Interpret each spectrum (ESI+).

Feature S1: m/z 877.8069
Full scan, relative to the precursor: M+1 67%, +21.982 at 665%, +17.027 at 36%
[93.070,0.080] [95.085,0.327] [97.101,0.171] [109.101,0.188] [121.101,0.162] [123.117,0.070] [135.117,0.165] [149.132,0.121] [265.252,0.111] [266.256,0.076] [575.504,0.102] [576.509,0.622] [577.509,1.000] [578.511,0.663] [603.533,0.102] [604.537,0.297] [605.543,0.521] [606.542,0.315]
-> Ion formula probably C55H106NO6+. The selected precursor is its M+1 isotope peak. Retention time: 20.9 min. Collision energy 30.

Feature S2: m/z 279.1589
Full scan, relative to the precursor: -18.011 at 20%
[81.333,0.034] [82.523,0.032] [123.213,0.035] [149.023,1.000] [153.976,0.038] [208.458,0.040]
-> Ion formula C16H23O4+; adduct and structure open. Class: Benzene and substituted derivatives. This scan alone may not settle the call. Retention time: 20.9 min. Collision energy 30.
Candidates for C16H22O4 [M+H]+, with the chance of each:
0.23 Dibutyl phthalate, CCCCOC(=O)c1ccccc1C(=O)OCCCC
0.05 Diisobutyl phthalate, CC(C)COC(=O)c1ccccc1C(=O)OCC(C)C
0.05 Octyl hydrogen phthalate, CCCCCCCCOC(=O)c1ccccc1C(=O)O
0.04 MEHP, CCCCC(CC)COC(=O)c1ccccc1C(=O)O
0.63 not listed
Fragment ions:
149.023 C8H5O3+ loss of C8H18O

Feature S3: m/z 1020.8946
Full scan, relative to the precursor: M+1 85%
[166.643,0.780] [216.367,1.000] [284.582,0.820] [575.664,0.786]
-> Ion formula probably C66H118NO6+. This scan alone may not settle the call. Much of the strong signal is not assigned to this ion. Retention time: 20.9 min. Collision energy 30.

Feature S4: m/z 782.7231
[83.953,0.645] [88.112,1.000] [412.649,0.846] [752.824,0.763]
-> Ion formula C48H96NO6+; adduct and structure open. Much of the strong signal is not assigned to this ion. Retention time: 20.9 min. Collision energy 30.

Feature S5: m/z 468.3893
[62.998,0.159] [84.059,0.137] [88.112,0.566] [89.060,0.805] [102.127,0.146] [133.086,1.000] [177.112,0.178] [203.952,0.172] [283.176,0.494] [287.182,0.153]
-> Ion formula probably C24H54NO7+. Class: Organooxygen compounds. Retention time: 20.9 min. Collision energy 30.

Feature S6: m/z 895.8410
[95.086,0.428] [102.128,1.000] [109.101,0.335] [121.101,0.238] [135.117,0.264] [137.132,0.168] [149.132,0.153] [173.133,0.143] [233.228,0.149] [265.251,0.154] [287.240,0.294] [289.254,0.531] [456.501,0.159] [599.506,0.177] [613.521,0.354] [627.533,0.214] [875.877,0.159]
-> Ion formula probably C55H111N2O6+. Another ion of the same compound would help confirm this. Retention time: 20.9 min. Collision energy 30.
Fragment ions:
95.086 C7H11+
102.128 C6H16N+
109.101 C8H13+
121.101 C9H13+
135.117 C10H15+
137.132 C10H17+
149.132 C11H17+
173.133 C13H17+

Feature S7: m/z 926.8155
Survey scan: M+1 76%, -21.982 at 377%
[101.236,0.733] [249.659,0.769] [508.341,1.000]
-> Ion formula probably C59H108NO6+. This scan alone may not settle the call. Much of the strong signal is not assigned to this ion. Retention time: 20.9 min. Collision energy 30.

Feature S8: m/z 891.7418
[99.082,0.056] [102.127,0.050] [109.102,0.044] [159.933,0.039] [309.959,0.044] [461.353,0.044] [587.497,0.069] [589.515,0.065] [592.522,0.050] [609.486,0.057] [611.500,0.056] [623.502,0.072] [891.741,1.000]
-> Ion formula C56H100NaO6+; adduct and structure open. This scan alone may not settle the call. The spectrum may be mixed. Retention time: 20.9 min. Collision energy 30.

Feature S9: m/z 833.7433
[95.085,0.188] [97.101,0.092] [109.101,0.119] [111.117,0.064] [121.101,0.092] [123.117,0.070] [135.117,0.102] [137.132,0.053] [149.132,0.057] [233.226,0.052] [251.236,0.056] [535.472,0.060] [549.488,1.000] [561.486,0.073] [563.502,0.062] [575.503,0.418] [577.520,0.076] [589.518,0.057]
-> Ion formula probably C52H98NO6+. Retention time: 20.9 min. Collision energy 30.

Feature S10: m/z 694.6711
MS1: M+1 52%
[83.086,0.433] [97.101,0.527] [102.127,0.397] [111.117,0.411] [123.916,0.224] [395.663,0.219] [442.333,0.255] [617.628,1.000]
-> Ion formula C44H88NO4+; adduct and structure open. Retention time: 20.9 min. Collision energy 30.
Fragment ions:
83.086 C6H11+
97.101 C7H13+
111.117 C8H15+

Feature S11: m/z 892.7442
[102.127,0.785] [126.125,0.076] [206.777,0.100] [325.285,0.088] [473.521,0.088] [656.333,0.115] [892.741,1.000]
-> Ion formula probably C56H100NaO6+. The selected precursor is its M+1 isotope peak. The spectrum may be mixed. Retention time: 20.9 min. Collision energy 30.

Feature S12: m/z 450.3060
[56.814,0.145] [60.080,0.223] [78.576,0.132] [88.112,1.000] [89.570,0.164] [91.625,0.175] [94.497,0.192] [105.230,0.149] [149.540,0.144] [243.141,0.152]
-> Ion formula probably C22H44NO8+. Another ion of the same compound would help confirm this. Much of the strong signal is not assigned to this ion. Retention time: 20.9 min. Collision energy 30.

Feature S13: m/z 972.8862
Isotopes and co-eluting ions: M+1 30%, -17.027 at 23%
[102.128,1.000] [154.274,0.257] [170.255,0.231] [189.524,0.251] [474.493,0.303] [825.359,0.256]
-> Ion formula probably C62H116NO6+. The selected precursor is its M+2 isotope peak. Retention time: 20.9 min. Collision energy 30.

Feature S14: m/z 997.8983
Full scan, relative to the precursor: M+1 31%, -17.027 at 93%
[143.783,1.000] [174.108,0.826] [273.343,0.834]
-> Ion formula probably C64H118NO6+. The selected precursor is its M+1 isotope peak. Retention time: 20.9 min. Collision energy 30.

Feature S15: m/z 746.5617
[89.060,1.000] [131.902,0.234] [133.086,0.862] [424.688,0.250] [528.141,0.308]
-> C37H80NO13+; most likely C37H76O13 as [M+NH4]+. No structure assigned. Retention time: 20.9 min. Collision energy 30.
Candidates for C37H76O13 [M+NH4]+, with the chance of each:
0.18 CCCCCCCCCCCCCOCCOCCOCCOCCOCCOCCOCCOCCOCCOCCOCCOCCO
0.82 not listed
Fragment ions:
89.060 C4H9O2+
133.086 C6H13O3+

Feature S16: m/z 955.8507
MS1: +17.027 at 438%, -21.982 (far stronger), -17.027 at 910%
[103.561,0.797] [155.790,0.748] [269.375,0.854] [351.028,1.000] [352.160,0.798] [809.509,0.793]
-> Ion formula probably C61H112NO6+. The selected precursor is its M+1 isotope peak. Retention time: 20.9 min. Collision energy 30.

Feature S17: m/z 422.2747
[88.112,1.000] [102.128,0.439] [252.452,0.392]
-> Ion formula probably C20H40NO8+. Another ion of the same compound would help confirm this. Retention time: 20.9 min. Collision energy 30.
Fragment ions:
88.112 C5H14N+
102.128 C6H16N+

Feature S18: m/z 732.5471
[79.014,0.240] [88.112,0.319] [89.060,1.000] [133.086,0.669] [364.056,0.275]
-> Ion formula probably C36H78NO13+. Retention time: 20.9 min. Collision energy 30.
Fragment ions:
89.060 C4H9O2+
133.086 C6H13O3+

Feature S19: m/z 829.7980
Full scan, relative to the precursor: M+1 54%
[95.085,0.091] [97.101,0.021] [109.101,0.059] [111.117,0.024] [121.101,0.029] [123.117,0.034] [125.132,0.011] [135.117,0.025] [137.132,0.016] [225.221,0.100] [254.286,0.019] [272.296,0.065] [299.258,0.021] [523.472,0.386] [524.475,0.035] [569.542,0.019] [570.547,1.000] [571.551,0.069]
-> Low-mass fragments fit 109.101 C8H13+, 95.085 C7H11+. Retention time: 20.9 min. Collision energy 30.

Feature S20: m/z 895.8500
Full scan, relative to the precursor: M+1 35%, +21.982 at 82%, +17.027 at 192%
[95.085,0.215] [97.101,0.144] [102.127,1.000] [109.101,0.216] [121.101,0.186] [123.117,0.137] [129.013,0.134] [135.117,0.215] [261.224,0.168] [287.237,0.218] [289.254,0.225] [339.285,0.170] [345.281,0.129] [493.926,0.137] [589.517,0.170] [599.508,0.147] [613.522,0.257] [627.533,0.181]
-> Ion formula probably C56H112NO6+. The selected precursor is its M+1 isotope peak. Retention time: 21.0 min. Collision energy 30.

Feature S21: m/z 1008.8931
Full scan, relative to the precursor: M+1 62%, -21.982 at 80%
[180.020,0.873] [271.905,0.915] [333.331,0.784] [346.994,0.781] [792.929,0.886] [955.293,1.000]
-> Ion formula probably C65H118NO6+. This scan alone may not settle the call. Much of the strong signal is not assigned to this ion. Retention time: 21.0 min. Collision energy 30.

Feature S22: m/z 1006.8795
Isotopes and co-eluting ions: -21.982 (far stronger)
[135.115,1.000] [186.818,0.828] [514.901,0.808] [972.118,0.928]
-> Ion formula probably C65H116NO6+. Much of the strong signal is not assigned to this ion. Retention time: 21.0 min. Collision energy 30.

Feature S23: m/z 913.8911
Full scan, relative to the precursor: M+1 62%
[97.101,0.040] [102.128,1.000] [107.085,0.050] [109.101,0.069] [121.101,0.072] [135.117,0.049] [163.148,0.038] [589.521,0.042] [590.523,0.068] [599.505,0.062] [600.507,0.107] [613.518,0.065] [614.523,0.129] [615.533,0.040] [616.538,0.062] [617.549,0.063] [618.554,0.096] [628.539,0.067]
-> Low-mass fragments fit 121.101 C9H13+, 109.101 C8H13+, 102.128 C6H16N+. Retention time: 21.0 min. Collision energy 30.

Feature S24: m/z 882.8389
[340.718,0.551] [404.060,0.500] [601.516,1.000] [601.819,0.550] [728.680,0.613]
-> Ion formula probably C55H110NO6+. The selected precursor is its M+2 isotope peak. Retention time: 21.0 min. Collision energy 30.

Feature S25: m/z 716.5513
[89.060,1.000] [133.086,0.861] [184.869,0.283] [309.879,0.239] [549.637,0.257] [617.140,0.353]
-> Ion formula probably C36H78NO12+. Retention time: 21.0 min. Collision energy 30.
Fragment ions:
89.060 C4H9O2+
133.086 C6H13O3+

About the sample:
Organism or sample type: Caenorhabditis elegans
Mass spectrometer: Thermo Orbitrap ID-X Tribrid
Sample metadata: method: positive mode lipidomics, C18; genotype: osm-8(dr170) mutant; material: whole worms (day 1 adults); medium: NGM plates with OP50, 51 mM NaCl; time: day 1 adult; sample source: C.Elegans tissue
Project: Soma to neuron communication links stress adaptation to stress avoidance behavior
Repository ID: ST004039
